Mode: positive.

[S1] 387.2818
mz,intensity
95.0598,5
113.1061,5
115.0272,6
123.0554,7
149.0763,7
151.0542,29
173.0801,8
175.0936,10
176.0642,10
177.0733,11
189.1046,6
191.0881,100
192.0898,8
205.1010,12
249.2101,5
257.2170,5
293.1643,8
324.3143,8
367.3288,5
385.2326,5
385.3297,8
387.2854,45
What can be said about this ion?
Low-mass fragments fit 123.0554 C6H7N2O+, 95.0598 C5H7N2+. Retention 400 s.

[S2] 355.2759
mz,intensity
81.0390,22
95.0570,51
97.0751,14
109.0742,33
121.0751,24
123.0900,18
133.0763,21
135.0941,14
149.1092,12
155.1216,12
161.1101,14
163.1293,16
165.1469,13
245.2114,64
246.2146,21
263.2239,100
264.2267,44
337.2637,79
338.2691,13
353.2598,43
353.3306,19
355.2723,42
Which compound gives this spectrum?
Neutral losses: H2O to 337.2637. Low-mass fragments fit 133.0763 C8H9N2+. Retention 404 s.

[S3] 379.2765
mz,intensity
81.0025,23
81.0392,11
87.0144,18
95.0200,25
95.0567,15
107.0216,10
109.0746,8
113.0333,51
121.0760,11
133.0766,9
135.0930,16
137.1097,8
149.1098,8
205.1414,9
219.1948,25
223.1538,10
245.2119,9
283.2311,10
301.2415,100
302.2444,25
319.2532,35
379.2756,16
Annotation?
Neutral losses: C2H4O2 to 319.2532. Low-mass fragments fit 121.0760 C7H9N2+. Retention 418 s.

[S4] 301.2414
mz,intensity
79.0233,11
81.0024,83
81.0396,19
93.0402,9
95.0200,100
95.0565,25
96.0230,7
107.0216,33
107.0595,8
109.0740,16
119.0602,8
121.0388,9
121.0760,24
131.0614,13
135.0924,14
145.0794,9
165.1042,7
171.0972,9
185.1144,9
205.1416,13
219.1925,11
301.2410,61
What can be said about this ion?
Unassigned. Retention 416 s.

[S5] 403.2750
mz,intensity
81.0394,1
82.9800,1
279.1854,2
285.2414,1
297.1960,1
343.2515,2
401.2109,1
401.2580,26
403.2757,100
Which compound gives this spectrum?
Formula candidates: C19H39N4O3S+ 0.23. Retention 409 s.

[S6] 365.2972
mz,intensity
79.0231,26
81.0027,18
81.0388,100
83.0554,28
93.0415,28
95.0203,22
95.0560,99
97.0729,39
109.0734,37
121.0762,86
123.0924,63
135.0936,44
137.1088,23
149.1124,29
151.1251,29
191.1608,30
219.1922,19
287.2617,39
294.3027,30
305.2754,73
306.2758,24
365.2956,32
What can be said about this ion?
Neutral losses: C2H4O2 to 305.2754. Low-mass fragments fit 123.0924 C7H11N2+, 121.0762 C7H9N2+. Retention 415 s.

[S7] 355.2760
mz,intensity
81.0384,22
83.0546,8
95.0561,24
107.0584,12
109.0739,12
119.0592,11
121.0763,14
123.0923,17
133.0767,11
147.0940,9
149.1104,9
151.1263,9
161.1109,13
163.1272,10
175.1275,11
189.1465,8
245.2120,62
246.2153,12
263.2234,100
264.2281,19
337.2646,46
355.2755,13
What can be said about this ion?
Neutral losses: H2O to 337.2646. Low-mass fragments fit 123.0923 C7H11N2+, 121.0763 C7H9N2+. Retention 403 s.

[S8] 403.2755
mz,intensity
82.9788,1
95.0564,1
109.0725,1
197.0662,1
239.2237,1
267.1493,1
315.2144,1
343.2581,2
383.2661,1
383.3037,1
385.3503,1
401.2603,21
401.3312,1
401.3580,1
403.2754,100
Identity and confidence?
Formula candidates: C27H35N2O+ 0.26. Retention 408 s.

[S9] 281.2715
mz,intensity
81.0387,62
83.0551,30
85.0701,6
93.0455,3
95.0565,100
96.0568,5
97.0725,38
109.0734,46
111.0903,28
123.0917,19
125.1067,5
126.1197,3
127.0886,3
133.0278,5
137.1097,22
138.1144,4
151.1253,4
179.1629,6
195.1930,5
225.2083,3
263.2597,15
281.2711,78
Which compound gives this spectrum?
Neutral losses: H2O to 263.2597. Low-mass fragments fit 123.0917 C7H11N2+. Retention 409 s.

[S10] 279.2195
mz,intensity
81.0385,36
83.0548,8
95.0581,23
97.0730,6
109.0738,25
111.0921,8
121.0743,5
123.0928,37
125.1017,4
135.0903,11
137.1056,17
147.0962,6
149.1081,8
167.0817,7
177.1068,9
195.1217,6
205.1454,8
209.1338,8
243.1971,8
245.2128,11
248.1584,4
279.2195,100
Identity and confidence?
Neutral losses: 2 H2O to 243.1971. Low-mass fragments fit 111.0921 C6H11N2+. Retention 406 s.

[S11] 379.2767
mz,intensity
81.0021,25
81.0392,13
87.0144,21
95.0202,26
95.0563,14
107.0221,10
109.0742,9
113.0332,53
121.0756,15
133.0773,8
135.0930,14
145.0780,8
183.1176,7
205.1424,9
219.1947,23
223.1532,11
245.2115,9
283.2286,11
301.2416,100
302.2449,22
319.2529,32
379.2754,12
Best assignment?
Neutral losses: C2H4O2 to 319.2529. Low-mass fragments fit 121.0756 C7H9N2+. Retention 418 s.

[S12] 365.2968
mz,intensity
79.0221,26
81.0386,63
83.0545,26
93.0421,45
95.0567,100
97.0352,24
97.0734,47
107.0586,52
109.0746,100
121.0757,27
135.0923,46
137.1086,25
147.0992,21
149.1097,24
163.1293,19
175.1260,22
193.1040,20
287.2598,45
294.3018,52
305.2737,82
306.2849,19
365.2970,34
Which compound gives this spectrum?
Neutral losses: C2H4O2 to 305.2737. Low-mass fragments fit 121.0757 C7H9N2+. Retention 414 s.

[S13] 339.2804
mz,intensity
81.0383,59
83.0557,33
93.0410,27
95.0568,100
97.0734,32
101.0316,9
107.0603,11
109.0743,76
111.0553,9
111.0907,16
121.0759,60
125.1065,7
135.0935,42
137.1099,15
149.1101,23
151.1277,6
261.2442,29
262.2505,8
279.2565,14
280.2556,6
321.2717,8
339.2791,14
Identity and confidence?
Neutral losses: C2H4O2 to 279.2565. Low-mass fragments fit 125.1065 C7H13N2+, 121.0759 C7H9N2+, 111.0553 C5H7N2O+, 107.0603 C6H7N2+. Retention 418 s.

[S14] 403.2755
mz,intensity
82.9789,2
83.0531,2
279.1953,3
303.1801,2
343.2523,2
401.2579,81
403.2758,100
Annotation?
Formula candidates: C19H39N4O3S+ 0.18. Retention 410 s.

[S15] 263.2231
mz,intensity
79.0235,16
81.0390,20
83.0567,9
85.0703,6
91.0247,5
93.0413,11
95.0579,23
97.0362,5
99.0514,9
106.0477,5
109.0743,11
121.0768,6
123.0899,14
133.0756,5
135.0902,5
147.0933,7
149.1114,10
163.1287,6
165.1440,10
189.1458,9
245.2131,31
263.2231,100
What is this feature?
Low-mass fragments fit 133.0756 C8H9N2+. Retention 403 s.

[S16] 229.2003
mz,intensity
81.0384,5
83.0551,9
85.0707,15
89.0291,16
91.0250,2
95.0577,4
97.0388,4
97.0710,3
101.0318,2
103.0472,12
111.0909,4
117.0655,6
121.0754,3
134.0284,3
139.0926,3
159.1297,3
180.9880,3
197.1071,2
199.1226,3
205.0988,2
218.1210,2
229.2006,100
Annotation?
Low-mass fragments fit 111.0909 C6H11N2+. Retention 406 s.

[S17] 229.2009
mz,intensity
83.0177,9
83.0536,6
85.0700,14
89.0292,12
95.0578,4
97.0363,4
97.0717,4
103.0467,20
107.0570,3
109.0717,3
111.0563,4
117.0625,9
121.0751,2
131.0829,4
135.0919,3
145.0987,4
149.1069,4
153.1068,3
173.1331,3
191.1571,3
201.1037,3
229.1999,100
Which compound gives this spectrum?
No annotation. Retention 408 s.

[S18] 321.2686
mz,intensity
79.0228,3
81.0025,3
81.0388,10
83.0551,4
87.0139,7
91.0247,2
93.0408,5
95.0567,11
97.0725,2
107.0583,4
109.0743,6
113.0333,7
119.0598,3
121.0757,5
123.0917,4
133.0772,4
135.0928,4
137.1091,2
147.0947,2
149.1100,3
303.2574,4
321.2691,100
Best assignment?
Neutral losses: H2O to 303.2574. Low-mass fragments fit 121.0757 C7H9N2+, 119.0598 C7H7N2+. Retention 398 s.

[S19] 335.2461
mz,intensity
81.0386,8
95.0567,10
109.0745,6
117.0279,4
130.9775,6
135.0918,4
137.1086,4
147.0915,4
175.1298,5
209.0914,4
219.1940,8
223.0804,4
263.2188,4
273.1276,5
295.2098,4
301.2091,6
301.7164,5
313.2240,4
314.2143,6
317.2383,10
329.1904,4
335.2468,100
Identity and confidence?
Low-mass fragments fit 147.0915 C9H11N2+, 135.0918 C8H11N2+. Retention 402 s.

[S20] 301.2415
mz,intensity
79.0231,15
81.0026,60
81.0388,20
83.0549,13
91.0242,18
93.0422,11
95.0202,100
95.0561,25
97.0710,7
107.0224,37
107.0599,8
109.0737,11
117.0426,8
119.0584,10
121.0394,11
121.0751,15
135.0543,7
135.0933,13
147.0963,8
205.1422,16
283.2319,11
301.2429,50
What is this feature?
Not annotated. Retention 414 s.

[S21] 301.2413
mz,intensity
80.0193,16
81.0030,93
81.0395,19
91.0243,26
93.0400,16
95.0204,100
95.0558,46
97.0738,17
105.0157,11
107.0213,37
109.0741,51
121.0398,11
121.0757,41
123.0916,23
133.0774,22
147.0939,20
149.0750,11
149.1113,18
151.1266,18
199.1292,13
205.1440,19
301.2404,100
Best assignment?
Not annotated. Retention 414 s.

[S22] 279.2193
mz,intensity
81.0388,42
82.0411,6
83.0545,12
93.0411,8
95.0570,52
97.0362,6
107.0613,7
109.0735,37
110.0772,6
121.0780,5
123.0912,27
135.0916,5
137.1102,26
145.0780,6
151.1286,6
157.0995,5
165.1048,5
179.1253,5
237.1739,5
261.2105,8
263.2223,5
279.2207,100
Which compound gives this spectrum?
Low-mass fragments fit 135.0916 C8H11N2+, 123.0912 C7H11N2+. Retention 405 s.

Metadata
Source: Homo sapiens
Instrument: maXis
Sample: material: feces on swab; treatment: storage in 95% ethanol
Study: 20200205 FecalKit LCMS Evaluation
